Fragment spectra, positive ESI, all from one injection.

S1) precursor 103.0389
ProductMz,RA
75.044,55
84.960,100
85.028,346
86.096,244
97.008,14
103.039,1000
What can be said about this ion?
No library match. Formula: undetermined. Precursor loses H2O to 85.028, CO to 75.044. Retention time: 33 s.

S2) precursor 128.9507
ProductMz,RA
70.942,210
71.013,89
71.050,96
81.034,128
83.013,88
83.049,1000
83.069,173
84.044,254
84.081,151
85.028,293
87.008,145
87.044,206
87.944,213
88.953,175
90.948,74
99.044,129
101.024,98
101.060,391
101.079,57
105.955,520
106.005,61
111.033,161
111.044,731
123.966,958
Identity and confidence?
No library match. Formula: undetermined. Retention time: 38 s.

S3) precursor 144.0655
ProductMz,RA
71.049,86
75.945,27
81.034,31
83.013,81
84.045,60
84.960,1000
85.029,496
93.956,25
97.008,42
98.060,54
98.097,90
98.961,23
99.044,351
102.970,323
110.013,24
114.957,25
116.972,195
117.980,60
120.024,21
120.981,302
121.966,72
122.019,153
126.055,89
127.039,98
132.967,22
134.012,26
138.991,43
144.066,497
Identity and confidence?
The ion is C6H10NO3+. This ion alone may not settle the call. Some main peaks are unassigned, so the spectrum may be mixed. Retention time: 43 s.

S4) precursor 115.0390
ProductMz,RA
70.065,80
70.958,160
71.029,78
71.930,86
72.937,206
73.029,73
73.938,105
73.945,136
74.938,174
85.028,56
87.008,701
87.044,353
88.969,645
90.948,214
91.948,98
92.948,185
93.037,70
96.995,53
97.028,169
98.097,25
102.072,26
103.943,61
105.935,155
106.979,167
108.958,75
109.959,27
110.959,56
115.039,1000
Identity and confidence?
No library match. Formula: undetermined. Precursor loses H2O to 97.028, CO to 87.044, C2H4 to 87.008, C2H2O to 73.029. Retention time: 43 s.

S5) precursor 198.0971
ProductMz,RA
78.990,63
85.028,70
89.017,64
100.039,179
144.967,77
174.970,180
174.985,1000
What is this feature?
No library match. Formula: undetermined. Retention time: 44 s.

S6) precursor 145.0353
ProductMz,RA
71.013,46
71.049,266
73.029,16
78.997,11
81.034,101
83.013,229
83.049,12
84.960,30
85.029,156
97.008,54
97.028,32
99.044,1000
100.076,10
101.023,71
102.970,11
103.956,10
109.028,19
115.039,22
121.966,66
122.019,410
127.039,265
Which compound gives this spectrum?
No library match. Formula: undetermined. Retention time: 45 s.

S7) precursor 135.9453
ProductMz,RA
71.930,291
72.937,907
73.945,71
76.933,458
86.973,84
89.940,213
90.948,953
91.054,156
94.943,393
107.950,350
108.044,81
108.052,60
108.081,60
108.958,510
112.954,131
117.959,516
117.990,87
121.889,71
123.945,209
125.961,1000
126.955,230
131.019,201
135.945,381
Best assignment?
Likely inorganic or metal-containing ion. Retention time: 46 s.

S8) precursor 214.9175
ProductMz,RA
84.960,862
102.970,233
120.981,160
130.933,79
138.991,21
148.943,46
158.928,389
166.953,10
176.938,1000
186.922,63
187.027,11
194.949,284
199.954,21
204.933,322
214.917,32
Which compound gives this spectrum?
Likely inorganic or metal-containing ion. Retention time: 48 s.

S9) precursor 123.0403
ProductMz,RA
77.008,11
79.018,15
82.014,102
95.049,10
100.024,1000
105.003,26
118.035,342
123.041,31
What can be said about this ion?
Reads as magnesium adduct ion (MgC4H7N2O+). Retention time: 48 s.

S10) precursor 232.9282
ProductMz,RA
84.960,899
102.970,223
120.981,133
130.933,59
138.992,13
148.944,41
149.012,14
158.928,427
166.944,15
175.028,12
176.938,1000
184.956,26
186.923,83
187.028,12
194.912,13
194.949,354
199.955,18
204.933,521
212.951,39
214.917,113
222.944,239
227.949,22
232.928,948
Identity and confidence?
Likely inorganic or metal-containing ion. Retention time: 49 s.

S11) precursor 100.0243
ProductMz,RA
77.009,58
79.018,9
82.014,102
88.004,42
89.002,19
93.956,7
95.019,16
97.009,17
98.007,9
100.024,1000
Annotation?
Reads as magnesium adduct ion (MgC2H6NO2+). Retention time: 49 s.

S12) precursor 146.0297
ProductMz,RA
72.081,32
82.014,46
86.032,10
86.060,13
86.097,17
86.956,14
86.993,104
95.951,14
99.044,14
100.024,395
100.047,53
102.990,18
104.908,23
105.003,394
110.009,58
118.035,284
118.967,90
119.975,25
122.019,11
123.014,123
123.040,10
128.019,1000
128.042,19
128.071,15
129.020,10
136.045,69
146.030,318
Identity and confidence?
Reads as magnesium adduct ion (MgC3H8NO4+). Retention time: 50 s.

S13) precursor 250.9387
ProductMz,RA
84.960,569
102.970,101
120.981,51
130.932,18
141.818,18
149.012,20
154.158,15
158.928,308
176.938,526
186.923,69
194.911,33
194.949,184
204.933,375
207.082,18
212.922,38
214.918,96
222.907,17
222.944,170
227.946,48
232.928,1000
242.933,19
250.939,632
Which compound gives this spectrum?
Likely inorganic or metal-containing ion. Retention time: 50 s.

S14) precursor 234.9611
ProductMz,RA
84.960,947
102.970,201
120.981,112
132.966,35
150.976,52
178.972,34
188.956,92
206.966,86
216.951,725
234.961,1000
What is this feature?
Likely inorganic or metal-containing ion. Retention time: 51 s.

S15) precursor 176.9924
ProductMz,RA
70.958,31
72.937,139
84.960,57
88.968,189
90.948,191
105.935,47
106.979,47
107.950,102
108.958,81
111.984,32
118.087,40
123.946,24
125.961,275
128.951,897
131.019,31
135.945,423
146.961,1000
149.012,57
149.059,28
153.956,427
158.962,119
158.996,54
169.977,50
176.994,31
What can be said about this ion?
Likely inorganic or metal-containing ion. Retention time: 53 s.

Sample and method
MS platform: Q Exactive
This injection: method: Q Exactive, Scherzo column; run type: blank
Title: Fungal symbiont annotation validation
